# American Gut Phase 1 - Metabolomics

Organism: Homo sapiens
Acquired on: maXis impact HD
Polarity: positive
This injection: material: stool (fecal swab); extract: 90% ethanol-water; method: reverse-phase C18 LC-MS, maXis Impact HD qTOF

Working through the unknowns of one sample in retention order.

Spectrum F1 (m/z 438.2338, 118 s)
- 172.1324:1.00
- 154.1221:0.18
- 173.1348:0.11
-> Best ion formula, uncertain: C20H32N5O6+. This ion alone may not settle the call. Confidence 0.65.
Fragment ions: 154.1221: C9H16NO+; 172.1324: C9H18NO2+

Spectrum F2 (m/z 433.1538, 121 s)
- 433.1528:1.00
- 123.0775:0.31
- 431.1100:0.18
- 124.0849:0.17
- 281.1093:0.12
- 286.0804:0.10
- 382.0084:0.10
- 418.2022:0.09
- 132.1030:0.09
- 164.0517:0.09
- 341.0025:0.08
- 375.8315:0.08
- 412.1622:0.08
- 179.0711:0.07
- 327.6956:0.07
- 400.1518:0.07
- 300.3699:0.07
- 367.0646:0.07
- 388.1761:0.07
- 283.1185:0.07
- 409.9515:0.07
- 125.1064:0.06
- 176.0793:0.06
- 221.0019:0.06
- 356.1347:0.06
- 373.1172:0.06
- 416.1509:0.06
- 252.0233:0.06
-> Small ions: 125.1064 C7H13N2+. No formula scored well. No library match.

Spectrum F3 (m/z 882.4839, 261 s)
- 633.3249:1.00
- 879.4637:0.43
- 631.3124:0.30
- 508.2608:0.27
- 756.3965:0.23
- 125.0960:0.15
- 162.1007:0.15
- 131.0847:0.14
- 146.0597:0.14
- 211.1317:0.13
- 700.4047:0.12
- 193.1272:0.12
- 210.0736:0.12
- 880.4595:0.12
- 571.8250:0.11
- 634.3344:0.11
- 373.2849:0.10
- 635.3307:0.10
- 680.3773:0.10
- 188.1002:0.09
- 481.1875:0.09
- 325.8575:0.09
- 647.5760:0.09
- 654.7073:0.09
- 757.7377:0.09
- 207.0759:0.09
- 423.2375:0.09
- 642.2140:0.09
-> Small ions: 131.0847 C10H11+, 125.0960 C8H13O+. No formula scored well. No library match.

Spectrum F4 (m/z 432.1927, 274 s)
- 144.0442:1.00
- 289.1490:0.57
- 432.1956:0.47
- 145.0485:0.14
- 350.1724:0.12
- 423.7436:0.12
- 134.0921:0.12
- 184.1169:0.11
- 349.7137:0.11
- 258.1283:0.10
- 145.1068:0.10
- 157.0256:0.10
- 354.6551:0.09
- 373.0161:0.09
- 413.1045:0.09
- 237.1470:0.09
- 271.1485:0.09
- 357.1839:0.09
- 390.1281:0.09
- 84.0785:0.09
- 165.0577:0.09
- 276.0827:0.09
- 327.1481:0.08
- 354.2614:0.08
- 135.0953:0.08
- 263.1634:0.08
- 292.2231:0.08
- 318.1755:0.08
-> No formula scored well. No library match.

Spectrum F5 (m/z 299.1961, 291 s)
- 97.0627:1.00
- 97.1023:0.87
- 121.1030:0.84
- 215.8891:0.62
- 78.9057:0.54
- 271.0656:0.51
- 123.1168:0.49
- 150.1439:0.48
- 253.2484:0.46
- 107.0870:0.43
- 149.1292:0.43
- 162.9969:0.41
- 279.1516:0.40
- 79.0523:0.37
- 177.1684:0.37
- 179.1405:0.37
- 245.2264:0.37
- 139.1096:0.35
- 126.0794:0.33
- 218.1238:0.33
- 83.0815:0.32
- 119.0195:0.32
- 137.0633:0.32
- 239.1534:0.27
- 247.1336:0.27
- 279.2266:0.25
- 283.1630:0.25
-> Best ion formula, uncertain: C18H28NaO2+. This ion alone may not settle the call.

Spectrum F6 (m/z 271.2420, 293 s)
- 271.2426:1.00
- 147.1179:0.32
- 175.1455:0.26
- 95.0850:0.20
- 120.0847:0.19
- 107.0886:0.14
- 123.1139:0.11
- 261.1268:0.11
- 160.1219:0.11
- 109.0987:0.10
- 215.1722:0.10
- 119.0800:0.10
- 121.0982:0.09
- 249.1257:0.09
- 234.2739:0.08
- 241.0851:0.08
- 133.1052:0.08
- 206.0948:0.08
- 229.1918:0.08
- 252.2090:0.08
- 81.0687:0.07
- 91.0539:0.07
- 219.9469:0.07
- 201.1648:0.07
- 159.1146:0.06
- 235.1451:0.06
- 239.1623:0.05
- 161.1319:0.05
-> Best ion formula, uncertain: C20H31+.

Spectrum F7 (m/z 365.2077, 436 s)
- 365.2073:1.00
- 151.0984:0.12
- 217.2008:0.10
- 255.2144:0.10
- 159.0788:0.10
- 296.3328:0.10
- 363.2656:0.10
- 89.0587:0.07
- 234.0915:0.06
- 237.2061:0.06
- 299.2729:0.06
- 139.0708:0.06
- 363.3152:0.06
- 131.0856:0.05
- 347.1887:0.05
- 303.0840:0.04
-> The ion is C22H30NaO3+. This ion alone may not settle the call.

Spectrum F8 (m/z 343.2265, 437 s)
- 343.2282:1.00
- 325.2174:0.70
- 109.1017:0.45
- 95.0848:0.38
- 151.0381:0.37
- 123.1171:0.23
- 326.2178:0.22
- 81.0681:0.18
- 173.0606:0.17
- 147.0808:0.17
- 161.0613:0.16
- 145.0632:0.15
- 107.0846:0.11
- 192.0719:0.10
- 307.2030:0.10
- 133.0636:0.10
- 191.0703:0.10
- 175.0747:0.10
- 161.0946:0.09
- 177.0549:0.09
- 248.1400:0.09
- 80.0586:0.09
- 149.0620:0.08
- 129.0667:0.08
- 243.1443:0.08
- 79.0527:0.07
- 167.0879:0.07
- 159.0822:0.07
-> Small ions: 123.1171 C9H15+, 109.1017 C8H13+, 107.0846 C8H11+, 95.0848 C7H11+. No formula scored well. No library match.

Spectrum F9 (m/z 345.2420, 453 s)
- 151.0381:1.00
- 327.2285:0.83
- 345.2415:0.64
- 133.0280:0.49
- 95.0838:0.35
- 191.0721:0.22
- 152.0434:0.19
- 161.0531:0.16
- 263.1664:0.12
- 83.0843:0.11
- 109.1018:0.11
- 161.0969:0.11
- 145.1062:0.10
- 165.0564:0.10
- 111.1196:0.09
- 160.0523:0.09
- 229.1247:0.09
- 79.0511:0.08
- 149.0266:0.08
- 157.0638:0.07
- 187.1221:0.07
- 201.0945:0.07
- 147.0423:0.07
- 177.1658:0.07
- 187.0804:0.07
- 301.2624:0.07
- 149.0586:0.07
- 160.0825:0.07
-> Ion C22H33O3+, likely [M+H]+ of C22H32O3; structure open.
